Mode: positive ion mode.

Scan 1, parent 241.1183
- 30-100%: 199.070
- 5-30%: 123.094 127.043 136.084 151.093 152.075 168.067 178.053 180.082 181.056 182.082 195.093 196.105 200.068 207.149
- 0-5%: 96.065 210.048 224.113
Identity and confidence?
Tentative formulas, best first: C11H17N2O4+ (score 0.10, explains 35%). Eluted at 132 s.

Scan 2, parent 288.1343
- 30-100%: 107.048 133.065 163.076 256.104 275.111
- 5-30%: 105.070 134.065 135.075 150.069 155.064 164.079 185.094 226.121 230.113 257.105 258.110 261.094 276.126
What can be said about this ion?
Best ion formula, uncertain: C15H18N3O3+. A better scan would help confirm this. Eluted at 145 s.

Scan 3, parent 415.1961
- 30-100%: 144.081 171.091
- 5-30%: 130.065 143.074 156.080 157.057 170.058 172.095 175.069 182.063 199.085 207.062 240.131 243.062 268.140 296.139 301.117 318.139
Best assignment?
By mass alone: 156.080 C11H10N+, 144.081 C10H10N+, 130.065 C9H8N+. Commonly read as 130.065 (indole methylene), though other structures fit. Eluted at 150 s.

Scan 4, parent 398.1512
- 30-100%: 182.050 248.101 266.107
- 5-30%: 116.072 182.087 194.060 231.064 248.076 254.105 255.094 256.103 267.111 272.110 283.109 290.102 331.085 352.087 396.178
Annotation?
Best ion formula, uncertain: C16H24N5O5S+. A better scan would help confirm this. Eluted at 204 s.
Ranked candidates for C16H23N5O5S [M+H]+: 2-Methylthioribosyl-trans-zeatin, CSc1nc(NCC=C(C)CO)c2ncn(C3OC(CO)C(O)C3O)c2n1, p=0.25; CSc1nc(NC(O)C=C(C)C)c2ncn(C3OC(CO)C(O)C3O)c2n1, p=0.05; C=C(C)CC(O)Nc1nc(SC)nc2c1ncn2C1OC(CO)C(O)C1O, p=0.03; none of these, p=0.67

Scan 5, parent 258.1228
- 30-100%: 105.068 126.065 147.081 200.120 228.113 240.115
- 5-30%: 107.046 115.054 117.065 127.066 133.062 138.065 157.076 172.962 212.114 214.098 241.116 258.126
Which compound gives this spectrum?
Losses from the precursor: CH2O to 228.113. Peaks explained: 228.113 C13H14N3O+, 147.081 C10H11O+, 126.065 C5H8N3O+, 115.054 C9H7+. Likely formula C14H15N3O2 ([M+H]+, ion C14H16N3O2+). Eluted at 211 s.

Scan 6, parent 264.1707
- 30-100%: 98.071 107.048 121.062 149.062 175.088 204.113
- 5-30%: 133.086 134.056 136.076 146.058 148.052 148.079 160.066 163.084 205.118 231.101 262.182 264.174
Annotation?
By mass alone: 136.076 C8H10NO+. Eluted at 215 s.

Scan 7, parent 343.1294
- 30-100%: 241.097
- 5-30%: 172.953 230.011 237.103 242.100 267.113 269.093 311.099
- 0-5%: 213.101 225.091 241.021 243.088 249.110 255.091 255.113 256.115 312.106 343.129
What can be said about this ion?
Fragment formulas: 269.093 C15H13N2O3+, 267.113 C16H15N2O2+, 241.097 C14H13N2O2+. Likely formula C18H18N2O5 ([M+H]+, ion C18H19N2O5+). Eluted at 217 s.
Ranked candidates for C18H18N2O5 [M+H]+: COC(=O)C1=C(N)N(C)c2ccccc2C12C(=O)OC(C)=C2C(C)=O, p=0.07; COC(=O)C1=C(N)OC(C)=C(C(C)=O)C12C(=O)N(C)c1ccccc12, p=0.06; none of these, p=0.87

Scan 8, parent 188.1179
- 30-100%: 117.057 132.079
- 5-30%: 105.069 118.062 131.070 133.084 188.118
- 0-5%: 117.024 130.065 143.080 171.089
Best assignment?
Likely formula C11H13N3 ([M+H]+, ion C11H14N3+). A better scan would help confirm this. Eluted at 220 s.
Ranked candidates for C11H13N3 [M+H]+: Imafen, c1ccc(C2CN=C3NCCN32)cc1, p=0.34; 1-methyl-3,5-dihydro-2H-imidazo[2,1-b]quinazoline, CN1CCN2Cc3ccccc3N=C12, p=0.03; none of these, p=0.63

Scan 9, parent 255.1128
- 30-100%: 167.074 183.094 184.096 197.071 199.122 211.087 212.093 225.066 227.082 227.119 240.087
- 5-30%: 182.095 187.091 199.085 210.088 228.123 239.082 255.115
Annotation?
Losses from the precursor: CO to 227.119, C2H4 to 227.082. Fragments: 227.119 C14H15N2O+, 211.087 C13H11N2O+, 199.122 C13H15N2+, 197.071 C12H9N2O+. Best ion formula, uncertain: C15H15N2O2+. Possibly formed in the source. Eluted at 237 s.

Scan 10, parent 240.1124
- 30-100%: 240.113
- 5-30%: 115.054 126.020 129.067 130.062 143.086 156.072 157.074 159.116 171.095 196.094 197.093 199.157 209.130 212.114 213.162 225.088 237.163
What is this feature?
By mass alone: 159.116 C12H15+, 143.086 C11H11+, 115.054 C9H7+. Eluted at 250 s.

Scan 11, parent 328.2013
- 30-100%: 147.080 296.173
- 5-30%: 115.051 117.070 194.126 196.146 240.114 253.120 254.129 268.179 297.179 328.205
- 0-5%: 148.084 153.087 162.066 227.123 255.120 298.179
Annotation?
Tentative formulas, best first: C19H26N3O2+ (score 0.66, explains 67%). Top candidate: [M+H]+ of C19H25N3O2. Under C19H26N3O2+: peaks explained: 296.173 C18H22N3O+, 254.129 C15H16N3O+, 147.080 C10H11O+, 117.070 C9H9+. Eluted at 272 s.

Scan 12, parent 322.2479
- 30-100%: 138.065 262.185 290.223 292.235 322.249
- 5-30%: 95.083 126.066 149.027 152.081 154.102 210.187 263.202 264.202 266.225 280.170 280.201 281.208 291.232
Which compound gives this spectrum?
Losses from the precursor: CH4O to 290.223, C3H6 to 280.201. By mass alone: 152.081 C7H10N3O+. Eluted at 306 s.

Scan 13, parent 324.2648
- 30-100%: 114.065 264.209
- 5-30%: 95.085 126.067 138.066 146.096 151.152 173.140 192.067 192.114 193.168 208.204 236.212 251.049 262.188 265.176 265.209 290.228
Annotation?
By mass alone: 146.096 C10H12N+, 114.065 C4H8N3O+, 95.085 C7H11+. Eluted at 309 s.

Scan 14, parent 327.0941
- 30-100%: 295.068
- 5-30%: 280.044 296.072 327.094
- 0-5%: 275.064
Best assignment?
Losses from the precursor: CH4O to 295.068. Likely formula C15H13F3N2O3 ([M+H]+, ion C15H14F3N2O3+). Eluted at 340 s.
Ranked candidates for C15H13F3N2O3 [M+H]+: COC(=O)c1cccnc1Nc1ccc(OC)c(C(F)(F)F)c1, p=0.46; none of these, p=0.54

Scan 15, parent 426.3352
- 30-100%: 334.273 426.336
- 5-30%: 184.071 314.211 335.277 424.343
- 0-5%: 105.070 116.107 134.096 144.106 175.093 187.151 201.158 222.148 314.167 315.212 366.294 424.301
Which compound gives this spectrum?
Peaks explained: 334.273 C21H36NO2+, 314.211 C20H28NO2+, 116.107 C6H14NO+. Tentatively Methylbenzethonium, Cc1cc(OCCOCC[N+](C)(C)Cc2ccccc2)ccc1C(C)(C)CC(C)(C)C or a related isomer (C28H44NO2, [M]+). Likely class: Benzene and substituted derivatives. Eluted at 350 s.
Ranked candidates for C28H44NO2 [M]+: UNII-NJX1653L36, Cc1cc(C(C)(C)CC(C)(C)C)ccc1OCCOCC[N+](C)(C)Cc1ccccc1, p=0.30; Methylbenzethonium, Cc1cc(OCCOCC[N+](C)(C)Cc2ccccc2)ccc1C(C)(C)CC(C)(C)C, p=0.29; none of these, p=0.41

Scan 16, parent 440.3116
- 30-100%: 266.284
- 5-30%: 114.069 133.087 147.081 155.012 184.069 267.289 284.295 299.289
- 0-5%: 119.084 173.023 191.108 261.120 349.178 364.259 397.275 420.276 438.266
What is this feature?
Peaks explained: 284.295 C18H38NO+, 266.284 C18H36N+, 147.081 C10H11O+. Best ion formula, uncertain: C21H47NO6P+. Eluted at 358 s.

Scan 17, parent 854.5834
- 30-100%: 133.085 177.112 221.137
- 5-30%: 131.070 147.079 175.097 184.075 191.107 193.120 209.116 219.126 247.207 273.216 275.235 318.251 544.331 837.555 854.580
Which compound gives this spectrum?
Fragment formulas: 221.137 C10H21O5+, 191.107 C12H15O2+, 184.075 C12H10NO+, 177.112 C8H17O4+, 133.085 C6H13O3+, 131.070 C6H11O3+. Best ion formula, uncertain: C43H84NO15+. Eluted at 363 s.
Ranked candidates for C43H80O15 [M+NH4]+: CCCCCCCCCc1ccc(OCCOCCOCCOCCOCCOCCOCCOCCOCCOCCOCCOCCOCCOCCO)cc1, p=0.16; CCCCCC(C)(CC)c1ccc(OCCOCCOCCOCCOCCOCCOCCOCCOCCOCCOCCOCCOCCOCCO)cc1, p=0.04; none of these, p=0.80

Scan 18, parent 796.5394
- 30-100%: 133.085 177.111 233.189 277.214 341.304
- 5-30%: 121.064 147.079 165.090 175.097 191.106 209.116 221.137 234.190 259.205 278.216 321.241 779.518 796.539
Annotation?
Fragment formulas: 277.214 C18H29O2+, 233.189 C16H25O+. Likely formula C40H74O14 ([M+NH4]+, ion C40H78NO14+). Eluted at 374 s.
Ranked candidates for C40H74O14 [M+NH4]+: Triton X-100.13, CC(C)(C)CC(C)(C)c1ccc(OCCOCCOCCOCCOCCOCCOCCOCCOCCOCCOCCOCCOCCO)cc1, p=0.46; CCCCCCCCc1ccc(OCCOCCOCCOCCOCCOCCOCCOCCOCCOCCOCCOCCOCCO)cc1, p=0.13; none of these, p=0.41

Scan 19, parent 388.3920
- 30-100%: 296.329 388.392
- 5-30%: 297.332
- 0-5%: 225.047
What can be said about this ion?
Tentatively N-Benzyldimethylstearyl ammonium, CCCCCCCCCCCCCCCCCC[N+](C)(C)Cc1ccccc1 or a related isomer (C27H50N, [M]+). Eluted at 409 s.
Ranked candidates for C27H50N [M]+: N-Benzyldimethylstearyl ammonium, CCCCCCCCCCCCCCCCCC[N+](C)(C)Cc1ccccc1, p=0.64; none of these, p=0.36

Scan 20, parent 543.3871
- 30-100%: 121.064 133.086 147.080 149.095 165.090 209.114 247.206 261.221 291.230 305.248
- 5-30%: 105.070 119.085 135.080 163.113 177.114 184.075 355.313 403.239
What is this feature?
By mass alone: 119.085 C9H11+, 105.070 C8H9+. Eluted at 409 s.

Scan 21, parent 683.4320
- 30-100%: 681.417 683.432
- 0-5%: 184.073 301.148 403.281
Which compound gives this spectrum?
Tentative formulas, best first: C37H63O11+ (score 0.11, explains 92%). Eluted at 415 s.

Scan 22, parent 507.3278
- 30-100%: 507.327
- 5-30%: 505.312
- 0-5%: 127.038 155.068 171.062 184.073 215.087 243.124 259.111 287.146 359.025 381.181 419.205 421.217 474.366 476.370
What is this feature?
Tentative formulas, best first: C27H48NaO7+ (score 0.16, explains 68%). Eluted at 421 s.

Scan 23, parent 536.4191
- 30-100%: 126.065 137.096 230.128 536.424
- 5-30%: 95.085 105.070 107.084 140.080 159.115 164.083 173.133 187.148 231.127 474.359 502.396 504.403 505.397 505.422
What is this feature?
By mass alone: 173.133 C13H17+, 105.070 C8H9+, 95.085 C7H11+. Eluted at 434 s.

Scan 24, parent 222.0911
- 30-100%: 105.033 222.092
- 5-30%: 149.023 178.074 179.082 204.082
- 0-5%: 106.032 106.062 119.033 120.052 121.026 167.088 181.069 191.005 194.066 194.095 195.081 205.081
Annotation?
Best ion formula, uncertain: C15H12NO+. The call may need more than this one scan. Eluted at 451 s.

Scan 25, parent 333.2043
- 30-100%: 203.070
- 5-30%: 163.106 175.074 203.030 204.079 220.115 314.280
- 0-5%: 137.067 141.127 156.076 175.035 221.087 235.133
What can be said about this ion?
Main product ions: 203.070 C12H11O3+, 175.074 C11H11O2+, 141.127 C9H17O+. Best ion formula, uncertain: C20H29O4+. Eluted at 468 s.

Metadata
Source given for the study: animalia
Instrument: maXis
Preparation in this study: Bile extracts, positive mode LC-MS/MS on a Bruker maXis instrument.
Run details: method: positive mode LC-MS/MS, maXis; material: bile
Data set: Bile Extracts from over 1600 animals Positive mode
Keywords: Bile Acids, Animals, Bile Salts
